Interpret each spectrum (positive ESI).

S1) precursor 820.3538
77.992 6
77.997 7 C4NO+
78.002 8
78.006 6
83.050 32 C5H7O+
95.049 8 C6H7O+
105.034 73 C7H5O+
106.029 34 C6H4NO+
109.102 10 C8H13+
121.101 5 C9H13+
124.039 100 C6H6NO2+
135.081 5 C9H11O+
175.076 5 C11H11O2+
193.101 6 C15H13+
204.855 4
209.133 6 C16H17+
211.112 6 C15H15O+
211.148 7 C16H19+
221.133 6 C17H17+
225.128 6 C16H17O+
234.141 6
239.143 5 C17H19O+
249.164 10 C19H21+
262.137 5
267.175 13 C19H23O+
277.159 18 C20H21O+
295.168 23
311.963 8
312.004 16
312.035 8 C12H10NO9+
312.066 4
313.180 9 C20H25O3+
400.187 6
418.199 4
436.212 9 C26H30NO5+
549.410 5
Interpretation: Best ion formula, uncertain: C44H54NO14+. (p = 0.79). It comes off at 12.3 min.

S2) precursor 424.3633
85.102 19 C6H13+
89.060 100
97.102 5 C7H13+
133.086 50
151.097 4
177.112 10
239.149 23 C10H23O6+
257.249 5
407.337 43 C22H47O6+ (loss of NH3)
Interpretation: [M+NH4]+ of C22H46O6; probably Laureth-5, CCCCCCCCCCCCOCCOCCOCCOCCOCCO or a near isomer. (p = 0.82). It comes off at 12.7 min.
Chance of each structure for C22H46O6 [M+NH4]+: Laureth-5, CCCCCCCCCCCCOCCOCCOCCOCCOCCO 0.82; not listed 0.18

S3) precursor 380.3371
85.102 16 C6H13+
89.060 100
107.071 5 C4H11O3+
133.086 44
151.096 7 C6H15O4+
177.112 8
195.123 38 C8H19O5+
257.248 3
363.310 49 C20H43O5+ (loss of NH3)
Interpretation: [M+NH4]+ of C20H42O5; probably 3,6,9,12-Tetraoxatetracosan-1-ol, CCCCCCCCCCCCOCCOCCOCCOCCO or a near isomer. (p = 0.83). It comes off at 12.7 min.
Chance of each structure for C20H42O5 [M+NH4]+: 3,6,9,12-Tetraoxatetracosan-1-ol, CCCCCCCCCCCCOCCOCCOCCOCCO 0.83; 2-[2-[2-[2-(3-methylundecoxy)ethoxy]ethoxy]ethoxy]ethanol, CCCCCCCCC(C)CCOCCOCCOCCOCCO 0.06; not listed 0.11

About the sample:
Mass spectrometer: Q Exactive
Study design: Surface seawater dissolved organic matter extracts from the California Current Ecosystem were analysed by native electrospray mass spectrometry. Extracts were measured with and without addition of a metal mix to study metal-binding functional metabolomics.
Preparation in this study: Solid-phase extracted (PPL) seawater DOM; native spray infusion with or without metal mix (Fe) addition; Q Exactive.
Run type: standard
Method: native electrospray, Q Exactive
Study: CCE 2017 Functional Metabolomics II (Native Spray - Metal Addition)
Tags: DOM, Native ESI, Functional Metabolomics
